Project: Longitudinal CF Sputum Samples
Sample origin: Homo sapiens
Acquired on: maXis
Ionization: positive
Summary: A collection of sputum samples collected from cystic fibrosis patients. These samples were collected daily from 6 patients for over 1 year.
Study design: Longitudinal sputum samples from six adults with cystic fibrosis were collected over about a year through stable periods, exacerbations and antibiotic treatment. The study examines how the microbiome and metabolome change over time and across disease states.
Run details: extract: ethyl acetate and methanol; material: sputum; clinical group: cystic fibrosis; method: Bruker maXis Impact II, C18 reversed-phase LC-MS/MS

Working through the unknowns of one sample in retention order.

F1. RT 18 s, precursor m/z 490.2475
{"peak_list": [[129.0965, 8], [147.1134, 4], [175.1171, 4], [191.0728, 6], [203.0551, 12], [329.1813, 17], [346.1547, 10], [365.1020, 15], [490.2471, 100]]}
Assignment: [M+Na]+ of C18H37N5O9, probably Tobramycin, NCC1OC(OC2C(N)CC(N)C(OC3OC(CO)C(O)C(N)C3O)C2O)C(N)CC1O. Likely class: Organooxygen compounds. This ion alone may not settle the call. (p = 0.83)

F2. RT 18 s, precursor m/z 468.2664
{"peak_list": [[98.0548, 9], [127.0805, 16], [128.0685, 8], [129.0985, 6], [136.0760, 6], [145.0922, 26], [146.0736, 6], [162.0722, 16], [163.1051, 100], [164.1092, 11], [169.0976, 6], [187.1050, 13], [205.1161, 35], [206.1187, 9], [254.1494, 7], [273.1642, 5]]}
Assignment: Peaks explained: 254.1494 C12H20N3O3+, 169.0976 C8H13N2O2+, 136.0760 C8H10NO+. [M+H]+ of C18H37N5O9, probably Tobramycin, NCC1OC(OC2C(N)CC(N)C(OC3OC(CO)C(O)C(N)C3O)C2O)C(N)CC1O. Likely class: Organooxygen compounds. (p = 0.85).
Ranked candidates for C18H37N5O9 [M+H]+: Tobramycin, NCC1OC(OC2C(N)CC(N)C(OC3OC(CO)C(O)C(N)C3O)C2O)C(N)CC1O, p=0.85; something else, p=0.15

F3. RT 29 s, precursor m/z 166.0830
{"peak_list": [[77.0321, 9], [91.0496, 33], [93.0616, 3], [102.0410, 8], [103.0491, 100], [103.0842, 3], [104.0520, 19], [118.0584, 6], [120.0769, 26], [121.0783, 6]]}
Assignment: Candidate ion formulas, none certain: C4H12N3O4+, score 0.17. Precursor loses CH2O2 to 120.0769. Fragments with one fitting formula: 103.0491 C3H7N2O2+.

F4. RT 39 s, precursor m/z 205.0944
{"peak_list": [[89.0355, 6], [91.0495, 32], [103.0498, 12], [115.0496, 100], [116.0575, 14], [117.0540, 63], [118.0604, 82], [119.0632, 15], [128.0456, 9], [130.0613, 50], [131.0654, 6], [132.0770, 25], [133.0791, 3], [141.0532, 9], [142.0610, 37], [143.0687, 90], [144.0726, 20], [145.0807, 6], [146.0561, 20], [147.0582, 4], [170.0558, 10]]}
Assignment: Precursor loses C2H5NO2 to 130.0613.

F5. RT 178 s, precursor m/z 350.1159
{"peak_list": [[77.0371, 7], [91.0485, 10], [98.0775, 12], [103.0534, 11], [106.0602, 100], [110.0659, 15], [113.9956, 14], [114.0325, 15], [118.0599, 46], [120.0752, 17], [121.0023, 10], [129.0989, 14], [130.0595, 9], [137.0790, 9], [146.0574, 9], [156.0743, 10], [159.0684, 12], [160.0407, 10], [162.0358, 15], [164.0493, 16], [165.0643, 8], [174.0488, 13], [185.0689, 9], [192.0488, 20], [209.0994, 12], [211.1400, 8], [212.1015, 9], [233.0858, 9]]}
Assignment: Likely Ampicillin, CC1(C)SC2C(NC(=O)C(N)c3ccccc3)C(=O)N2C1C(=O)O or a close isomer (C16H19N3O4S, [M+H]+). (p = 0.78).
Ranked candidates for C16H19N3O4S [M+H]+: Ampicillin, CC1(C)SC2C(NC(=O)C(N)c3ccccc3)C(=O)N2C1C(=O)O, p=0.78; CC1(C)SC(=O)C(NC(=O)C(N)c2ccccc2)=CNC1C(=O)O, p=0.03; something else, p=0.19

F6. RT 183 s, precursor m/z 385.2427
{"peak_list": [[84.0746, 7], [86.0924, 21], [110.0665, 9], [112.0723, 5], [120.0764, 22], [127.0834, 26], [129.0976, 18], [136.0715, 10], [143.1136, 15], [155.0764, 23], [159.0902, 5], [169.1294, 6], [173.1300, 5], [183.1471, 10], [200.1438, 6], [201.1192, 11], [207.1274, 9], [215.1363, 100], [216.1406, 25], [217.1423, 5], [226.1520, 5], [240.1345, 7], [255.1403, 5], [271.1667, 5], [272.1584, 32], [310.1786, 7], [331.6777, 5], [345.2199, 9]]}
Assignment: Ion formula probably C18H33N4O5+.

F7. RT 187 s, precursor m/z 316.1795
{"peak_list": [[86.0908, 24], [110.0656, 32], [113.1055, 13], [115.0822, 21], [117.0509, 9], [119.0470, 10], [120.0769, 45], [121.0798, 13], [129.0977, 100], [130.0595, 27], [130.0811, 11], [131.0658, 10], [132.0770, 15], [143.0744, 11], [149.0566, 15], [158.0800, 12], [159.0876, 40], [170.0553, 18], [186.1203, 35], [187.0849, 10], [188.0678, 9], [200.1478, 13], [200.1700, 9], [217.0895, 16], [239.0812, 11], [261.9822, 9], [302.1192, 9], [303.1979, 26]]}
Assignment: Fragments with one fitting formula: 113.1055 C6H13N2+.

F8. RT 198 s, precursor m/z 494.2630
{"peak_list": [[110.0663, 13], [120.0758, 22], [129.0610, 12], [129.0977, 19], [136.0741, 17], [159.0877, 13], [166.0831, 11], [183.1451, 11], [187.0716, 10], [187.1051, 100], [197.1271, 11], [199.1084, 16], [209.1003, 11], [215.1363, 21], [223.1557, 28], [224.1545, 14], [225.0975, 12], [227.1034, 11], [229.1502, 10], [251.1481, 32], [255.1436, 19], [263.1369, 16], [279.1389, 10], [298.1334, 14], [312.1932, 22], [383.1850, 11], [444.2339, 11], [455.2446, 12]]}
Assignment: Ion formula probably C23H36N5O7+. This scan alone may not settle the call. (p = 0.73)

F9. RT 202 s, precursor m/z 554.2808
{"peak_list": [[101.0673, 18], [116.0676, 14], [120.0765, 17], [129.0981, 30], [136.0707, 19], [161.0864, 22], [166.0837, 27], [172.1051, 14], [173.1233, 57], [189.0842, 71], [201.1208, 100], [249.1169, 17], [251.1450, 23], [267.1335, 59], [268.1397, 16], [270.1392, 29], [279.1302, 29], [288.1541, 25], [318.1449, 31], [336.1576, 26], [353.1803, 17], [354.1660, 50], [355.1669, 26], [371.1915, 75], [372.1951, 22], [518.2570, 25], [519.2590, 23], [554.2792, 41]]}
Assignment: Ion formula probably C25H40N5O9+. This scan alone may not settle the call. (p = 0.75).
Ranked candidates for C25H39N5O9 [M+H]+: CC(C)CC(NC(=O)C(NC(=O)C(Cc1ccc(O)cc1)NC(=O)C(N)CO)C(C)O)C(=O)NC(C)C(=O)O, p=0.05; CC(C)C(NC(=O)C(NC(=O)C(N)CO)C(C)O)C(=O)NC(C(=O)NC(Cc1ccccc1)C(=O)O)C(C)O (in silico), p=0.04; CC(C)CC(NC(=O)C(CO)NC(=O)C(N)Cc1ccccc1)C(=O)NC(CO)C(=O)NC(C(=O)O)C(C)O, p=0.03; something else, p=0.88

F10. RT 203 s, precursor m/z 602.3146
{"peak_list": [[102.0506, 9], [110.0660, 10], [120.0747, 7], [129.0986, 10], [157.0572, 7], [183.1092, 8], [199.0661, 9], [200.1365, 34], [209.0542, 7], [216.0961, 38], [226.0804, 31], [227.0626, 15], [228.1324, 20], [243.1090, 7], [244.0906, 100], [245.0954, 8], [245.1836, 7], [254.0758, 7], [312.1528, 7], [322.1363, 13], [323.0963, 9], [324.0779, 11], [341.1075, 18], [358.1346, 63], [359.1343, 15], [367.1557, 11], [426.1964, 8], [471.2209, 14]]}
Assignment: Tentatively CC(C)CC(NC(=O)C(CC(C)C)NC(=O)C(CC(N)=O)NC(=O)C(CCC(=O)O)NC(=O)C(N)CC(N)=O)C(=O)O or a related isomer (C25H43N7O10, [M+H]+). (p = 0.52).
Ranked candidates for C25H43N7O10 [M+H]+: CC(C)CC(NC(=O)C(CC(C)C)NC(=O)C(CC(N)=O)NC(=O)C(CCC(=O)O)NC(=O)C(N)CC(N)=O)C(=O)O, p=0.18; CCC(C)C(NC(=O)C(CC(N)=O)NC(=O)C(CCC(=O)O)NC(=O)C(N)CC(N)=O)C(=O)NC(CC(C)C)C(=O)O (in silico), p=0.03; something else, p=0.79

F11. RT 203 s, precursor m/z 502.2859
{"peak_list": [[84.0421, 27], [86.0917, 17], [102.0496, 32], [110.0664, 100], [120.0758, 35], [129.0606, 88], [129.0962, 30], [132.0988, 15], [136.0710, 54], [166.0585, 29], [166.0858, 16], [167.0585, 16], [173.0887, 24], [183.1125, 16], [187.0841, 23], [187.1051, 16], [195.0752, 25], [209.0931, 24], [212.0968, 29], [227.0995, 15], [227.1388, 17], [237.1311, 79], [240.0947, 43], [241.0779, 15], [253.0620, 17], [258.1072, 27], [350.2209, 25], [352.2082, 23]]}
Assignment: Ion C22H40N5O8+, likely [M+H]+ of C22H39N5O8; structure open. This scan alone may not settle the call. (p = 0.78)

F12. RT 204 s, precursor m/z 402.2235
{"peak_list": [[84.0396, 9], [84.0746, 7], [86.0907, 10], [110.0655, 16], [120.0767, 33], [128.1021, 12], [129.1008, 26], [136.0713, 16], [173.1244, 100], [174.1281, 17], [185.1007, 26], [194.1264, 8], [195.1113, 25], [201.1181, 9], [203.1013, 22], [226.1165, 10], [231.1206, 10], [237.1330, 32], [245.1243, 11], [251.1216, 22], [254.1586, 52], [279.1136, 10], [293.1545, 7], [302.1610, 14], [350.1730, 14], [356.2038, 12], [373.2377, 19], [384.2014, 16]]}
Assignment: Ion formula probably C18H32N3O7+. This scan alone may not settle the call. (p = 0.81)

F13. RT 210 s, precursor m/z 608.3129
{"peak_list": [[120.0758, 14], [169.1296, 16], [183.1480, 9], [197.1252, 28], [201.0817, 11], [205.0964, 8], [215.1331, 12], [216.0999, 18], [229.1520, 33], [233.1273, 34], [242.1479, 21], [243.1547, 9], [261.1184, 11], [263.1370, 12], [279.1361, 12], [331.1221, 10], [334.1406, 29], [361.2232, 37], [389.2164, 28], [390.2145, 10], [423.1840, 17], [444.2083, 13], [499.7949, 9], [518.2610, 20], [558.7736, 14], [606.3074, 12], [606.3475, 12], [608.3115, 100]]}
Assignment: Ion C28H43N6O9+, likely [M+H]+ of C28H42N6O9; structure open. What was isolated is the M+1 isotope of that ion. (p = 0.70)

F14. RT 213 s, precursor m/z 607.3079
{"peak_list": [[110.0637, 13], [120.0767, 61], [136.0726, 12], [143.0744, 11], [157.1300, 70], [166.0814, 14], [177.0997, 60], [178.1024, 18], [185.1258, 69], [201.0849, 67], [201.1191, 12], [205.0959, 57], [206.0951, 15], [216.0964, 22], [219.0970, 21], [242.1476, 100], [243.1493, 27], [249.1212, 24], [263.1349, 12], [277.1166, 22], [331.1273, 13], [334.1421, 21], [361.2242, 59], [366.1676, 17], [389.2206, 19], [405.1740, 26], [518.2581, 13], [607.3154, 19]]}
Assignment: Ion C28H43N6O9+, likely [M+H]+ of C28H42N6O9; structure open. (p = 0.78).
Ranked candidates for C28H42N6O9 [M+H]+: CC(C)CC(NC(=O)C(C)N)C(=O)NCC(=O)NC(Cc1ccccc1)C(=O)NC(CCC(=O)O)C(=O)NC(C)C(=O)O (in silico), p=0.11; something else, p=0.89

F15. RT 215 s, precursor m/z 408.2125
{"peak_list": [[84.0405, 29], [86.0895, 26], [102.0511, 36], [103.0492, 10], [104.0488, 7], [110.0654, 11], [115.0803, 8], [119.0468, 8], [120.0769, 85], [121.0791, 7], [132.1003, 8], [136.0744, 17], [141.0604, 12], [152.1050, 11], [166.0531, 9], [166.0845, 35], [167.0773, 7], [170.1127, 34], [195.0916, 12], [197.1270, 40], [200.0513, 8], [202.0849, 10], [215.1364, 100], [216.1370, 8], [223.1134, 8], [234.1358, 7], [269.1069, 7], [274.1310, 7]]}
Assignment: Main product ions: 197.1270 C10H17N2O2+, 166.0845 C9H12NO2+, 136.0744 C8H10NO+, 120.0769 C3H10N3O2+. Ion C20H30N3O6+, likely [M+H]+ of C20H29N3O6; structure open.

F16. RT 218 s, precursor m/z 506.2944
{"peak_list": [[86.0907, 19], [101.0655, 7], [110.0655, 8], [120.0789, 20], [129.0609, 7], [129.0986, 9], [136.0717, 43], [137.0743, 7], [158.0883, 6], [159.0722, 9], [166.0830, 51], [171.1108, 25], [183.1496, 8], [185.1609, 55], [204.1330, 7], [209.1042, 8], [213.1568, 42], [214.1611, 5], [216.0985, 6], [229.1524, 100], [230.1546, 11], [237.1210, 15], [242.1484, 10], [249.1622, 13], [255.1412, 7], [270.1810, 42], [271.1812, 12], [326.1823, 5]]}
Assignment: Ion C25H40N5O6+, likely [M+H]+ of C25H39N5O6; structure open. Likely class: Polypeptides. This scan alone may not settle the call. (p = 0.84)

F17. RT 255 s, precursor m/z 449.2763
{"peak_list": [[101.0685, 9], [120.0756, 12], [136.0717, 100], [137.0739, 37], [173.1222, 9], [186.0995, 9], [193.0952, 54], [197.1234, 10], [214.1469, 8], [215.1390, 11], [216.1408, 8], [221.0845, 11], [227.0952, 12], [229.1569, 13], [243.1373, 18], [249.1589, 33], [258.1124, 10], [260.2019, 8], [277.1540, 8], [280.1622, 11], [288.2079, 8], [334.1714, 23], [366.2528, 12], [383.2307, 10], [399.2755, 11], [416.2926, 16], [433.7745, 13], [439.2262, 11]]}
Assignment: Ion C23H37N4O5+, likely [M+H]+ of C23H36N4O5; structure open. Likely class: Polypeptides. This scan alone may not settle the call. (p = 0.89)

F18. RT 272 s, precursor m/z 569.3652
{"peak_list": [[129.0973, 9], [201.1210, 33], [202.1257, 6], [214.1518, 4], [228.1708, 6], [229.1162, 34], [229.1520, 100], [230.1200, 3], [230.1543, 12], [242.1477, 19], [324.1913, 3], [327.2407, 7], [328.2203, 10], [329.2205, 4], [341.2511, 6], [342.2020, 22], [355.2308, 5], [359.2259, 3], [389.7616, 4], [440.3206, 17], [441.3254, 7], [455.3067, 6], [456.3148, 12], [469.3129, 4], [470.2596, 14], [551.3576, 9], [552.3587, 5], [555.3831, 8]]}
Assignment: Ion formula probably C27H49N6O7+. This scan alone may not settle the call. (p = 0.80)

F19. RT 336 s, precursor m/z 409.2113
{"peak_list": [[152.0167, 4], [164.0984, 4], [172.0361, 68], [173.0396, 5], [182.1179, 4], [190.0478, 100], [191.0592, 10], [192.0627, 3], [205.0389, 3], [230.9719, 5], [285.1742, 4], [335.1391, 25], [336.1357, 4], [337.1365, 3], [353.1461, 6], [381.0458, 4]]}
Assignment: Ion C24H29N2O4+, likely [M+H]+ of C24H28N2O4; structure open. This scan alone may not settle the call. (p = 0.73)
